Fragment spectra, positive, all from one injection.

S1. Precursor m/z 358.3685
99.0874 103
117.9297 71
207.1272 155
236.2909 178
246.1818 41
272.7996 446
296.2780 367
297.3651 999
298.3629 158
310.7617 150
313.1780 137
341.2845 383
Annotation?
Tentative composition C22H48NO2+. Elutes at 10.8 min.

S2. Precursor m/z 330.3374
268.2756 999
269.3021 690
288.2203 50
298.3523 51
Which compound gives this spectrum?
Composition C20H44NO2+; not identified further. Elutes at 10.7 min.

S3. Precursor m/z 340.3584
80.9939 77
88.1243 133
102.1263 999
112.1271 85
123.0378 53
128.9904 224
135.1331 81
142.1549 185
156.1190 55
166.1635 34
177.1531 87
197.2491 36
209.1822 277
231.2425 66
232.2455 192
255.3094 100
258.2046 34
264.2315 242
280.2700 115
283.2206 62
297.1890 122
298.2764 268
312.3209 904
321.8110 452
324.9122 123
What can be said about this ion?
Tentative composition C22H46NO+. This ion alone may not settle the call. Much of the strong signal is not assigned to this ion. Elutes at 11.0 min.

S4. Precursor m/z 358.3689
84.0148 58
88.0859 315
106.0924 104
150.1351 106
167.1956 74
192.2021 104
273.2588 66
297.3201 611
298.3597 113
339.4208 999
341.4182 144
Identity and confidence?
Tentative composition C22H48NO2+. Much of the strong signal is not assigned to this ion. Elutes at 10.9 min.

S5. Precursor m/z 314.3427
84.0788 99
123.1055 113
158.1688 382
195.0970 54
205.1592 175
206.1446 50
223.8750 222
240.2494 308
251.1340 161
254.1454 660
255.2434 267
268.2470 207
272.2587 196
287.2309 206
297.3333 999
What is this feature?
Tentative composition C20H44NO+. This scan alone may not settle the call. Much of the strong signal is not assigned to this ion. Elutes at 10.7 min.

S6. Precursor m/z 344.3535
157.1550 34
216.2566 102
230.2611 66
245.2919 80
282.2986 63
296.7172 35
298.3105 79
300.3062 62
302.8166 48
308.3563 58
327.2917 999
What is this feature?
Tentative composition C21H46NO2+. This scan alone may not settle the call. Much of the strong signal is not assigned to this ion. Elutes at 11.0 min.

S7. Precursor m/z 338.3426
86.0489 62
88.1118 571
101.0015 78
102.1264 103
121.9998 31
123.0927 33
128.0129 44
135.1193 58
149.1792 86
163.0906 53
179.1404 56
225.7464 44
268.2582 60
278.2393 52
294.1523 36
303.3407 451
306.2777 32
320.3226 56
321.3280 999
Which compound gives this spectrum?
Tentative composition C22H44NO+. This scan alone may not settle the call. Much of the strong signal is not assigned to this ion. Elutes at 10.8 min.

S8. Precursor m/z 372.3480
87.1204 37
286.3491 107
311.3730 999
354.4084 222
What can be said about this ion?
Tentative composition C22H46NO3+. Much of the strong signal is not assigned to this ion. Elutes at 11.0 min.

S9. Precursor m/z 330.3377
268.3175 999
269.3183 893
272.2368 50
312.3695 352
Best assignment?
Tentative composition C20H44NO2+. Much of the strong signal is not assigned to this ion. Elutes at 10.9 min.

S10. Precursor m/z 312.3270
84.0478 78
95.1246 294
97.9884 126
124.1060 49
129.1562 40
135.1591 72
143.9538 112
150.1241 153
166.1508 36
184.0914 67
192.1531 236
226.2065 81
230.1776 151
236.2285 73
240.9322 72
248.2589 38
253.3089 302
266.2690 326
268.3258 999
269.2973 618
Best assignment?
Tentative composition C20H42NO+. This scan alone may not settle the call. Much of the strong signal is not assigned to this ion. Elutes at 10.9 min.

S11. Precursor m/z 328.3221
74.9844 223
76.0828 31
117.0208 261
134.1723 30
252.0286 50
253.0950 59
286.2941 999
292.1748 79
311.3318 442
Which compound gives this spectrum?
Tentative composition C20H42NO2+. Much of the strong signal is not assigned to this ion. Elutes at 10.9 min.

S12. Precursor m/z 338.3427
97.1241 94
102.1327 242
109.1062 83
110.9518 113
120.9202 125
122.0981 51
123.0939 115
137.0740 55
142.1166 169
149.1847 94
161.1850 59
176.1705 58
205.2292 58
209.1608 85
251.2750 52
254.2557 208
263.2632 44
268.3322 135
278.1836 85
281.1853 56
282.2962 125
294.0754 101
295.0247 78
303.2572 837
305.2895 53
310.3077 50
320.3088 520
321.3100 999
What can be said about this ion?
Tentative composition C22H44NO+. This scan alone may not settle the call. Much of the strong signal is not assigned to this ion. Elutes at 11.0 min.

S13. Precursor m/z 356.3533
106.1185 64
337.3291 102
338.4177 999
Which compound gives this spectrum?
Composition C22H46NO2+; not identified further. Much of the strong signal is not assigned to this ion. Elutes at 11.0 min.

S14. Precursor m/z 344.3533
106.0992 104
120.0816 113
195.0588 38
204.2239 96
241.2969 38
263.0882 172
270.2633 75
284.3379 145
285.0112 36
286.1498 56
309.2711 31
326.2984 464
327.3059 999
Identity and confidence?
Tentative composition C21H46NO2+. Much of the strong signal is not assigned to this ion. Elutes at 10.7 min.

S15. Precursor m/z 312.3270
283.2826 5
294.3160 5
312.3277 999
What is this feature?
Tentative composition C20H42NO+. This scan alone may not settle the call. (p = 0.69). Elutes at 10.9 min.
Peaks: 294.3160 C20H40N+ (loss of H2O); 312.3277 C20H42NO+ (precursor)

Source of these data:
Sample origin: Homo sapiens
Instrument: LTQ Orbitrap Velos
Strain: HEK293T
Time: 48 h
Treatment: viral protein orf6 plasmid
Material: cells
Study: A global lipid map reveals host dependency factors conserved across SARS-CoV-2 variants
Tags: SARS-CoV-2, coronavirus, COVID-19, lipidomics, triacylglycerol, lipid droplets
